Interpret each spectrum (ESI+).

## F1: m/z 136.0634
92.027	6
98.978	4
106.067	3
109.052	3	C4H5N4+ (HCN lost)
109.956	4
110.031	5
116.070	3
118.027	5
119.035	69	C5H3N4+ (NH3 lost)
120.036	4
121.088	7
134.064	5
134.099	4
136.063	100	C5H6N5+ (precursor)
Annotation: Ion formula C5H6N5+; adduct and structure open. Likely class: Imidazopyrimidines. This scan alone may not settle the call. Retention 0.3 min.

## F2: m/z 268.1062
112.967	8
119.035	9
127.058	9
131.090	8
136.061	100	C5H6N5+
136.929	8
137.064	25
152.898	8
159.009	13
165.018	9
177.974	9
212.972	8
229.028	11
229.101	9
Annotation: [M+H]+ of C10H13N5O4; a weak lead is Adenosine, Nc1ncnc2c1ncn2C1OC(CO)C(O)C1O or something close to it. Likely class: Purine nucleosides. Retention 0.4 min.
Structure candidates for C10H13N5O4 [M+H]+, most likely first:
- Adenosine, Nc1ncnc2c1ncn2C1OC(CO)C(O)C1O: 21%
- something else: 79%

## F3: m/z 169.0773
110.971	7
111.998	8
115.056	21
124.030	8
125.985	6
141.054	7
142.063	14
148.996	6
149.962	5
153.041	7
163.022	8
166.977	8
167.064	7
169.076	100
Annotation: Ion formula C11H9N2+; adduct and structure open. This scan alone may not settle the call. Retention 3.0 min.

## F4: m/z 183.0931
97.967	4
109.100	2
115.054	19	C9H7+ (C3H4N2 lost)
116.058	4
124.075	2
128.060	2
140.007	2
142.065	5	C10H8N+ (C2H3N lost)
144.962	3
154.068	3
156.077	2
167.060	4	C11H7N2+ (CH4 lost)
168.068	9
183.092	100	C12H11N2+ (precursor)
Annotation: Tentatively Harman, Cc1nccc2c1[nH]c1ccccc12 (C12H10N2, [M+H]+). Retention 3.4 min.
Structure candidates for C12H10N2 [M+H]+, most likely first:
- Harman, Cc1nccc2c1[nH]c1ccccc12: 56%
- Marinoquinoline J, Cn1cc2nccc-2c2ccccc21: 7%
- 2-methyl-1H-pyrrolo[2,3-f]quinoline, Cc1cc2ccc3ncccc3c2[nH]1: 6%
- Marinoquinoline A, Cc1nc2ccccc2c2cc[nH]c12: 5%
- 3-methyl-9H-pyrido[3,4-b]indole, Cc1cc2c(cn1)[nH]c1ccccc12: 3%
- something else: 23%

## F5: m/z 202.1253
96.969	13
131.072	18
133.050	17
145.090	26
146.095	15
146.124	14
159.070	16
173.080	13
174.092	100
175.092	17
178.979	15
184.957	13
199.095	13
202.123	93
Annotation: Ion formula C13H16NO+; adduct and structure open. This scan alone may not settle the call. Much of the strong signal is not assigned to this ion. Retention 3.8 min.

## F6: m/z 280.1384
117.071	10
128.103	19
129.108	13
137.037	14
146.074	19
149.040	11
165.074	99	C10H13S+
166.075	21
167.073	10
195.917	12
208.995	10
251.070	12
278.141	11
280.137	100	C15H22NO2S+ (precursor)
Annotation: Likely 2-Methyl-4'-(methylthio)-2-morpholinopropiophenone, CSc1ccc(C(=O)C(C)(C)N2CCOCC2)cc1 (C15H21NO2S, [M+H]+). Retention 4.4 min.
Structure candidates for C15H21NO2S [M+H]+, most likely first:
- 2-Methyl-4'-(methylthio)-2-morpholinopropiophenone, CSc1ccc(C(=O)C(C)(C)N2CCOCC2)cc1: 83%
- something else: 17%

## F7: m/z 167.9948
105.070	5
108.003	6
108.994	5
109.010	8	C6H5S+ (CHNS lost)
110.015	5
112.019	4
116.057	5
124.024	16
133.004	4
135.013	43
136.022	31	C7H6NS+ (S lost)
154.995	5
163.027	4
167.994	100	C7H6NS2+ (precursor)
Annotation: Likely 2-Mercaptobenzothiazole, Sc1nc2ccccc2s1 (C7H5NS2, [M+H]+). Likely class: Benzothiazoles. This scan alone may not settle the call. Retention 5.0 min.
Structure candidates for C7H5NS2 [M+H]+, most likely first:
- 2-Mercaptobenzothiazole, Sc1nc2ccccc2s1: 81%
- something else: 19%

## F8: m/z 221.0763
109.011	14	C6H5S+
113.963	6
124.021	8	C6H6NS+ (C5H7NO lost)
135.010	7
136.022	24	C7H6NS+ (C4H7NO lost)
140.955	7
144.931	6
150.039	11
160.022	6	C9H6NS+ (C2H7NO lost)
175.028	8
177.048	49	C9H9N2S+ (C2H4O lost)
185.022	8
219.098	7
221.074	100
Annotation: Tentatively 2-(4-Morpholinyl)benzothiazole, c1ccc2sc(N3CCOCC3)nc2c1 (C11H12N2OS, [M+H]+). Likely class: Benzothiazoles. Retention 5.2 min.
Structure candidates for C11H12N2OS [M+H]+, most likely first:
- 2-(4-Morpholinyl)benzothiazole, c1ccc2sc(N3CCOCC3)nc2c1: 63%
- something else: 37%

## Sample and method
Sample origin: Streptococcus gordonii
Acquired on: maXis
Preparation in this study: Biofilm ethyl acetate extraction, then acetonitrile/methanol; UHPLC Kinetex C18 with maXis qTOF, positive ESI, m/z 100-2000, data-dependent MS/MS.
Material: biofilm extract
Study: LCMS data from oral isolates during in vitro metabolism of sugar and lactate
Keywords: oral bacteria
